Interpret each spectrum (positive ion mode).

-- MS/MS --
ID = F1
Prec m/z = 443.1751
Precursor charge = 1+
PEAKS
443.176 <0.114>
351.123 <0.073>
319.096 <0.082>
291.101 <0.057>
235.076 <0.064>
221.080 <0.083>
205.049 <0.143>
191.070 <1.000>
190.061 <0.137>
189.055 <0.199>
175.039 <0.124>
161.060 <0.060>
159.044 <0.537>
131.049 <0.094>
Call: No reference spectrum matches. Tentative formulas, best first: C22H27N4O4S+ (score 0.09, explains 90%). By mass alone: 131.049 C9H7O+. Elutes at 4.6 min.

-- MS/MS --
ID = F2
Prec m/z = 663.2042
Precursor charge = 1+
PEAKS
455.130 <0.563>
437.121 <0.591> "C22H22NaO8+"
423.106 <0.417> "C21H20NaO8+"
405.095 <0.412> "C21H18NaO7+"
377.098 <0.171>
373.068 <0.235> "C20H14NaO6+"
345.074 <0.091> "C19H14NaO5+"
231.063 <0.450> "C11H12NaO4+"
229.047 <1.000> "C11H10NaO4+"
199.036 <0.400> "C10H8NaO3+"
198.029 <0.202> "C10H7NaO3+•"
197.021 <0.427> "C10H6NaO3+"
191.070 <0.132> "C11H11O3+"
189.055 <0.095> "C11H9O3+"
Call: Likely formula C33H36O13 ([M+Na]+, ion C33H36NaO13+). Elutes at 4.8 min.

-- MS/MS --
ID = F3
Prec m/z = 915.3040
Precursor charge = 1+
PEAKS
469.147 <0.459> "C23H26NaO9+"
451.134 <0.243> "C32H19O3+"
437.120 <0.524> "C22H22NaO8+"
419.108 <0.045>
405.094 <0.171> "C21H18NaO7+"
391.116 <0.042> "C21H20NaO6+"
377.100 <0.036>
373.068 <0.112> "C20H14NaO6+"
245.079 <0.104> "C12H14NaO4+"
231.063 <0.116> "C11H12NaO4+"
229.047 <1.000> "C11H10NaO4+"
199.037 <0.087> "C10H8NaO3+"
198.029 <0.081>
197.021 <0.193> "C10H6NaO3+"
Call: Tentative composition C46H52NaO18+. Elutes at 4.9 min.

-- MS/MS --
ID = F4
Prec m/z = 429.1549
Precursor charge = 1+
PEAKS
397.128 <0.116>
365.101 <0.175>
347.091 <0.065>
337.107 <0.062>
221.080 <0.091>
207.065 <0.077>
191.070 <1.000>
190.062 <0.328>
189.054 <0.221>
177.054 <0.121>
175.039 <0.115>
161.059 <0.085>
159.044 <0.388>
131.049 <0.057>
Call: Reads as calcium adduct ion (CaC16H34O8Cl+). Elutes at 4.5 min.

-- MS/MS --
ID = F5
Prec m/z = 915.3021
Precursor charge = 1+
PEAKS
483.166 <0.055> "C26H27O9+"
469.146 <0.181>
455.131 <0.573> "C22H24NaO9+"
451.137 <0.108> "C23H24NaO8+"
437.120 <0.908> "C22H22NaO8+"
423.105 <0.097> "C21H20NaO8+"
419.112 <0.051> "C24H19O7+"
405.094 <0.259> "C21H18NaO7+"
373.067 <0.156>
231.062 <0.226> "C11H12NaO4+"
229.047 <1.000> "C11H10NaO4+"
199.037 <0.133> "C10H8NaO3+"
198.029 <0.096>
197.021 <0.161> "C10H6NaO3+"
Call: Tentative composition C46H52NaO18+. Elutes at 4.6 min.

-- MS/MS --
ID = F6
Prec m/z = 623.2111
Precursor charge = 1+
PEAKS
397.128 <0.191> "C22H21O7+"
365.102 <0.126> "C21H17O6+"
363.087 <0.024>
193.049 <0.052> "C10H9O4+"
191.070 <1.000> "C11H11O3+"
190.062 <0.021>
189.054 <0.404> "C11H9O3+"
177.054 <0.241> "C10H9O3+"
175.039 <0.041> "C10H7O3+"
159.044 <0.295> "C10H7O2+"
149.060 <0.120> "C9H9O2+"
131.049 <0.040> "C9H7O+"
Call: Tentative composition C33H35O12+. This ion alone may not settle the call. Elutes at 4.7 min.

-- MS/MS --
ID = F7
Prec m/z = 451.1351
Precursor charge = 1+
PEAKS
451.137 <0.122> "C23H24NaO8+ precursor"
423.141 <0.037>
391.115 <0.026>
245.078 <1.000> "C12H14NaO4+"
229.047 <0.057> "C11H10NaO4+"
217.083 <0.383> "C11H14NaO3+"
213.052 <0.207> "C11H10NaO3+"
198.029 <0.026>
Call: Likely formula C23H24O8 ([M+Na]+, ion C23H24NaO8+). Elutes at 4.8 min.

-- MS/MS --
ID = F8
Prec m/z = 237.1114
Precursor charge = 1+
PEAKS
237.111 <0.031> "C13H17O4+ precursor"
195.065 <1.000> "C10H11O4+"
191.070 <0.060> "C11H11O3+"
177.054 <0.271> "C10H9O3+"
159.044 <0.064> "C10H7O2+"
133.065 <0.232> "C9H9O+"
131.049 <0.101> "C9H7O+"
105.070 <0.072> "C8H9+"
103.054 <0.034>
Call: Likely formula C13H16O4 ([M+H]+, ion C13H17O4+). Elutes at 4.4 min.

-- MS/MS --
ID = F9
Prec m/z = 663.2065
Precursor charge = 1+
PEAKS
455.131 <0.380> "C22H24NaO9+"
437.122 <0.357> "C22H22NaO8+"
423.105 <0.176> "C21H20NaO8+"
419.109 <0.082>
405.094 <0.211> "C21H18NaO7+"
377.099 <0.090> "C20H18NaO6+"
373.067 <0.290>
231.062 <0.436> "C11H12NaO4+"
229.047 <1.000> "C11H10NaO4+"
199.037 <0.258> "C10H8NaO3+"
198.029 <0.155> "C10H7NaO3+•"
197.021 <0.292> "C10H6NaO3+"
191.070 <0.077> "C11H11O3+"
177.055 <0.106> "C10H9O3+"
Call: Likely formula C33H36O13 ([M+Na]+, ion C33H36NaO13+). Elutes at 4.9 min.

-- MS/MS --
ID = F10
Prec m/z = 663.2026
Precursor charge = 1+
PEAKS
631.175 <0.162>
455.131 <0.539> "C22H24NaO9+"
437.120 <0.524> "C22H22NaO8+"
423.103 <0.384>
405.095 <0.390> "C21H18NaO7+"
377.099 <0.150> "C20H18NaO6+"
373.067 <0.366>
231.062 <0.630> "C11H12NaO4+"
229.047 <1.000> "C11H10NaO4+"
199.036 <0.492> "C10H8NaO3+"
198.029 <0.347> "C10H7NaO3+•"
197.021 <0.515> "C10H6NaO3+"
191.070 <0.212> "C11H11O3+"
177.055 <0.224> "C10H9O3+"
Call: Likely formula C33H36O13 ([M+Na]+, ion C33H36NaO13+). Elutes at 4.6 min.

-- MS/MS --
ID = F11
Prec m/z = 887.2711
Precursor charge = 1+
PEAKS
455.130 <0.701>
437.120 <0.684> "C22H22NaO8+"
423.106 <0.053> "C21H20NaO8+"
419.108 <0.028>
405.094 <0.209> "C21H18NaO7+"
377.099 <0.067> "C20H18NaO6+"
373.068 <0.132> "C20H14NaO6+"
231.062 <0.291> "C11H12NaO4+"
229.047 <1.000> "C11H10NaO4+"
199.054 <0.026>
199.037 <0.120> "C10H8NaO3+"
198.028 <0.098>
197.021 <0.213> "C10H6NaO3+"
191.071 <0.028>
Call: Tentative composition C44H48NaO18+. Elutes at 4.7 min.

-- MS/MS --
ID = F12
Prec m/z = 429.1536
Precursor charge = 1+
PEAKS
397.127 <0.218>
365.101 <0.194>
347.091 <0.051>
337.106 <0.037>
221.080 <0.299> "C12H13O4+"
207.065 <0.031>
193.085 <0.063> "C11H13O3+"
191.070 <1.000> "C11H11O3+"
190.062 <0.284> "C11H10O3+•"
189.054 <0.317> "C11H9O3+"
175.039 <0.067> "C10H7O3+"
161.059 <0.080> "C10H9O2+"
159.044 <0.384> "C10H7O2+"
131.049 <0.062> "C9H7O+"
Call: Likely formula C23H24O8 ([M+H]+, ion C23H25O8+). Elutes at 4.8 min.
Possible structures for C23H24O8 [M+H]+ (probability): COC(=O)C=Cc1ccc(OCOc2ccc(C=CC(=O)OC)cc2OC)c(OC)c1 (0.18) | COC(=O)C=Cc1cc(OC)c2c(c1)C(C(=O)OC)C(c1ccc(OC)c(OC)c1)O2 (0.07) | something else (0.75)

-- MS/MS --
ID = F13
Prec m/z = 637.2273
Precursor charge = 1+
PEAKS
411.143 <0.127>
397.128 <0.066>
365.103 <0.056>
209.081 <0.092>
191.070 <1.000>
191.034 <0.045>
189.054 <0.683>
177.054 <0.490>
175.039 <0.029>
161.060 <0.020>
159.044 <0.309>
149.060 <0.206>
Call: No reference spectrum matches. Tentative formulas, best first: C34H37O12+ (score 0.77, explains 97%). If right, neutral C34H36O12, [M+H]+. Assuming C34H37O12+: fragment formulas: 411.143 C23H23O7+, 397.128 C22H21O7+, 365.103 C21H17O6+, 209.081 C11H13O4+, 191.070 C11H11O3+, 191.034 C10H7O4+, 189.054 C11H9O3+, 177.054 C10H9O3+, 159.044 C10H7O2+, 149.060 C9H9O2+. Elutes at 4.9 min.

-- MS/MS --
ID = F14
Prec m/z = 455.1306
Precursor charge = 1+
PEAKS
455.131 <0.110> "C22H24NaO9+ precursor"
437.120 <0.297> "C22H22NaO8+"
423.105 <0.109> "C21H20NaO8+"
409.125 <0.032>
405.094 <0.236>
377.099 <0.085> "C20H18NaO6+"
373.068 <0.167>
345.073 <0.040>
247.056 <0.027>
231.062 <0.177> "C11H12NaO4+"
229.047 <1.000> "C11H10NaO4+"
199.036 <0.130> "C10H8NaO3+"
198.029 <0.153> "C10H7NaO3+•"
197.021 <0.238> "C10H6NaO3+"
Call: Tentative composition C22H24NaO9+. Elutes at 4.5 min.

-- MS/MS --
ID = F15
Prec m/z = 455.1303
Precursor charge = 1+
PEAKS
455.130 <0.121> "C22H24NaO9+ precursor"
437.120 <0.296> "C22H22NaO8+"
423.104 <0.145>
405.094 <0.264>
377.099 <0.109> "C20H18NaO6+"
373.068 <0.195>
345.073 <0.043>
247.057 <0.039>
231.062 <0.190> "C11H12NaO4+"
230.055 <0.032>
229.047 <1.000> "C11H10NaO4+"
199.036 <0.117> "C10H8NaO3+"
198.029 <0.181> "C10H7NaO3+•"
197.021 <0.238> "C10H6NaO3+"
Call: Tentative composition C22H24NaO9+. Elutes at 4.8 min.

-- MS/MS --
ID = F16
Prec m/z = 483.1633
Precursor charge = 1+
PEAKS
483.167 <0.297> "C24H28NaO9+ precursor"
451.137 <0.718> "C23H24NaO8+"
275.089 <0.302> "C13H16NaO5+"
245.078 <0.131> "C12H14NaO4+"
231.062 <0.166> "C11H12NaO4+"
229.046 <0.140>
217.084 <0.071> "C11H14NaO3+"
199.038 <0.076> "C10H8NaO3+"
163.075 <0.161> "C10H11O2+"
161.059 <0.272> "C10H9O2+"
147.044 <0.077> "C9H7O2+"
133.065 <0.095> "C9H9O+"
131.049 <1.000> "C9H7O+"
103.055 <0.125> "C8H7+"
Call: Tentative composition C24H28NaO9+. A better scan would help confirm this. Elutes at 4.6 min.

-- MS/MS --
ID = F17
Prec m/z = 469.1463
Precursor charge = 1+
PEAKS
469.146 <0.428> "C23H26NaO9+ precursor"
451.136 <0.519> "C23H24NaO8+"
437.120 <0.438> "C22H22NaO8+"
423.142 <0.188> "C22H24NaO7+"
419.109 <0.246>
391.115 <0.244> "C21H20NaO6+"
245.078 <1.000> "C12H14NaO4+"
243.063 <0.210> "C12H12NaO4+"
231.063 <0.171> "C11H12NaO4+"
229.047 <0.539> "C11H10NaO4+"
217.083 <0.305> "C11H14NaO3+"
213.052 <0.236> "C11H10NaO3+"
198.029 <0.241> "C10H7NaO3+•"
197.021 <0.183> "C10H6NaO3+"
Call: Tentative composition C23H26NaO9+. Possibly formed in the source. Elutes at 4.6 min.

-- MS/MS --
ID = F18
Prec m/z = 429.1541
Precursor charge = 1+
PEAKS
429.154 <0.084> "C23H25O8+ precursor"
397.128 <0.126> "C22H21O7+"
365.101 <0.258> "C21H17O6+"
347.091 <0.131> "C21H15O5+"
337.106 <0.107> "C20H17O5+"
319.096 <0.088>
221.080 <0.108>
207.065 <0.100> "C11H11O4+"
191.070 <1.000> "C11H11O3+"
190.062 <0.915> "C11H10O3+•"
189.054 <0.348> "C11H9O3+"
175.039 <0.229> "C10H7O3+"
161.060 <0.125> "C10H9O2+"
159.044 <0.478> "C10H7O2+"
Call: Likely formula C23H24O8 ([M+H]+, ion C23H25O8+). Elutes at 4.6 min.
Possible structures for C23H24O8 [M+H]+ (probability): COC(=O)C=Cc1ccc(OCOc2ccc(C=CC(=O)OC)cc2OC)c(OC)c1 (0.18) | COC(=O)C=Cc1cc(OC)c2c(c1)C(C(=O)OC)C(c1ccc(OC)c(OC)c1)O2 (0.07) | something else (0.75)

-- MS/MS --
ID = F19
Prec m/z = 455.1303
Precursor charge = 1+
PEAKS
455.128 <0.117> "C22H24NaO9+ precursor"
437.120 <0.298> "C22H22NaO8+"
423.104 <0.156> "C21H20NaO8+"
409.127 <0.037>
405.094 <0.246>
377.099 <0.107> "C20H18NaO6+"
373.068 <0.166>
247.057 <0.055>
231.063 <0.211> "C11H12NaO4+"
230.055 <0.038>
229.047 <1.000> "C11H10NaO4+"
199.036 <0.136> "C10H8NaO3+"
198.029 <0.182> "C10H7NaO3+•"
197.021 <0.255> "C10H6NaO3+"
Call: Tentative composition C22H24NaO9+. Elutes at 4.8 min.

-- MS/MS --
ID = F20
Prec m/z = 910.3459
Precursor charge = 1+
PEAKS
429.154 <1.000> "C23H25O8+"
397.128 <0.673> "C22H21O7+"
379.117 <0.046>
365.102 <0.198> "C21H17O6+"
347.091 <0.051> "C21H15O5+"
337.106 <0.029>
221.081 <0.224> "C12H13O4+"
207.065 <0.030>
193.086 <0.024>
191.070 <0.545> "C11H11O3+"
190.062 <0.144> "C11H10O3+•"
189.054 <0.184> "C11H9O3+"
175.039 <0.025>
159.044 <0.111> "C10H7O2+"
Call: Tentative composition C46H56NO18+. This ion alone may not settle the call. Elutes at 4.8 min.

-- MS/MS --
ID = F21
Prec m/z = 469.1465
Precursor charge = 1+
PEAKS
469.147 <0.049> "C23H26NaO9+ precursor"
451.136 <0.094> "C23H24NaO8+"
437.120 <0.242> "C22H22NaO8+"
419.110 <0.052>
405.094 <0.192>
391.114 <0.064>
377.099 <0.052> "C20H18NaO6+"
373.068 <0.137>
245.078 <0.062> "C12H14NaO4+"
231.063 <0.167> "C11H12NaO4+"
229.047 <1.000> "C11H10NaO4+"
199.036 <0.107> "C10H8NaO3+"
198.029 <0.132> "C10H7NaO3+•"
197.021 <0.266> "C10H6NaO3+"
Call: Tentative composition C23H26NaO9+. Possibly formed in the source. Elutes at 4.9 min.

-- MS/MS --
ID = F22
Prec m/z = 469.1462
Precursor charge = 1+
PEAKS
469.148 <0.050> "C23H26NaO9+ precursor"
451.135 <0.084> "C23H24NaO8+"
437.120 <0.224> "C22H22NaO8+"
423.141 <0.028>
419.109 <0.048>
405.094 <0.183>
391.115 <0.063> "C21H20NaO6+"
377.099 <0.056>
373.068 <0.144>
231.063 <0.168> "C11H12NaO4+"
229.047 <1.000> "C11H10NaO4+"
199.036 <0.103> "C10H8NaO3+"
198.029 <0.129> "C10H7NaO3+•"
197.021 <0.254> "C10H6NaO3+"
Call: Tentative composition C23H26NaO9+. Possibly formed in the source. Elutes at 4.8 min.

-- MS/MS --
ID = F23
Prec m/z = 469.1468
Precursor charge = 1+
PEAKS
469.147 <0.302> "C23H26NaO9+ precursor"
451.136 <0.317> "C23H24NaO8+"
437.121 <0.563> "C22H22NaO8+"
419.110 <0.245>
405.093 <0.290>
373.067 <0.234>
245.078 <0.203> "C12H14NaO4+"
243.062 <0.437> "C12H12NaO4+"
231.062 <0.816> "C11H12NaO4+"
229.047 <1.000> "C11H10NaO4+"
199.036 <0.483> "C10H8NaO3+"
198.029 <0.220> "C10H7NaO3+•"
197.021 <0.288> "C10H6NaO3+"
177.054 <0.147> "C10H9O3+"
Call: Tentative composition C23H26NaO9+. This ion alone may not settle the call. Elutes at 4.5 min.

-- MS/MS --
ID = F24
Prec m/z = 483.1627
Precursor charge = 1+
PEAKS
483.162 <0.388> "C24H28NaO9+ precursor"
465.152 <0.830> "C24H26NaO8+"
451.136 <1.000> "C23H24NaO8+"
437.160 <0.343>
433.125 <0.567>
409.163 <0.290> "C22H26NaO6+"
405.132 <0.712> "C22H22NaO6+"
373.069 <0.165>
258.087 <0.229> "C13H15NaO4+•"
245.078 <0.268> "C12H14NaO4+"
231.063 <0.340> "C11H12NaO4+"
229.047 <0.344> "C11H10NaO4+"
199.037 <0.233> "C10H8NaO3+"
198.029 <0.453> "C10H7NaO3+•"
Call: Tentative composition C24H28NaO9+. A better scan would help confirm this. Elutes at 4.9 min.

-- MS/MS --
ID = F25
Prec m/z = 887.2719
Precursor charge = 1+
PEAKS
455.131 <0.643> "C22H24NaO9+"
437.120 <0.727> "C22H22NaO8+"
423.104 <0.081> "C21H20NaO8+"
409.125 <0.026>
405.094 <0.189> "C21H18NaO7+"
377.100 <0.083> "C20H18NaO6+"
373.068 <0.117> "C20H14NaO6+"
345.072 <0.024>
247.057 <0.025>
231.062 <0.151> "C11H12NaO4+"
229.047 <1.000> "C11H10NaO4+"
199.036 <0.086> "C10H8NaO3+"
198.029 <0.096>
197.021 <0.212> "C10H6NaO3+"
Call: Tentative composition C44H48NaO18+. Elutes at 4.6 min.

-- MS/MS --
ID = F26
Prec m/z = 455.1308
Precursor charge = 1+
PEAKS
455.131 <0.107> "C22H24NaO9+ precursor"
437.120 <0.302> "C22H22NaO8+"
423.105 <0.138> "C21H20NaO8+"
409.126 <0.039>
405.094 <0.248>
377.099 <0.099> "C20H18NaO6+"
373.068 <0.169>
345.072 <0.035>
247.056 <0.027>
231.062 <0.166> "C11H12NaO4+"
229.047 <1.000> "C11H10NaO4+"
199.036 <0.126> "C10H8NaO3+"
198.029 <0.163> "C10H7NaO3+•"
197.021 <0.238> "C10H6NaO3+"
Call: Tentative composition C22H24NaO9+. Elutes at 4.6 min.

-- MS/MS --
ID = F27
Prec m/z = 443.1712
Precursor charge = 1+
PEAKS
443.170 <0.140> "C24H27O8+ precursor"
365.102 <0.131> "C21H17O6+"
347.090 <0.108>
305.081 <0.089>
235.094 <1.000>
231.062 <0.123>
221.081 <0.080> "C12H13O4+"
207.065 <0.110> "C11H11O4+"
191.070 <0.795> "C11H11O3+"
190.062 <0.579> "C11H10O3+•"
189.055 <0.343> "C11H9O3+"
175.039 <0.170> "C10H7O3+"
159.044 <0.314> "C10H7O2+"
131.049 <0.088> "C9H7O+"
Call: Tentative composition C24H27O8+. A better scan would help confirm this. Elutes at 4.8 min.

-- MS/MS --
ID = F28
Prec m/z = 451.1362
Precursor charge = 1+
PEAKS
451.136 <0.701> "C23H24NaO8+ precursor"
433.124 <0.022>
419.110 <1.000> "C22H20NaO7+"
391.115 <0.438> "C21H20NaO6+"
387.083 <0.318>
376.090 <0.024>
359.088 <0.054>
317.079 <0.025>
267.101 <0.049> "C17H15O3+"
245.078 <0.474> "C12H14NaO4+"
229.047 <0.026>
217.083 <0.156> "C11H14NaO3+"
213.052 <0.112> "C11H10NaO3+"
198.028 <0.029>
Call: Likely formula C23H24O8 ([M+Na]+, ion C23H24NaO8+). Elutes at 4.7 min.

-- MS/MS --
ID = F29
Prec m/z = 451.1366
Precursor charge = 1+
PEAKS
451.136 <0.827> "C23H24NaO8+ precursor"
419.109 <1.000>
395.147 <0.159> "C21H24NaO6+"
391.115 <0.610> "C21H20NaO6+"
387.085 <0.115>
363.121 <0.114> "C20H20NaO5+"
245.078 <0.860> "C12H14NaO4+"
244.070 <0.155> "C12H13NaO4+•"
243.063 <0.169> "C12H12NaO4+"
229.047 <0.445> "C11H10NaO4+"
217.084 <0.245> "C11H14NaO3+"
213.053 <0.198> "C11H10NaO3+"
198.028 <0.379> "C10H7NaO3+•"
191.071 <0.094> "C11H11O3+"
Call: Likely formula C23H24O8 ([M+Na]+, ion C23H24NaO8+). Elutes at 4.6 min.

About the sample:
Source: Stachytarpheta cayennensis
Instrument: Q Exactive
Extract: methanol-water (4:1)
Method: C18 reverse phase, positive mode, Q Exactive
Latitude and longitude as deposited: 21.59 N, 157.96 W
Material: plant
Dataset: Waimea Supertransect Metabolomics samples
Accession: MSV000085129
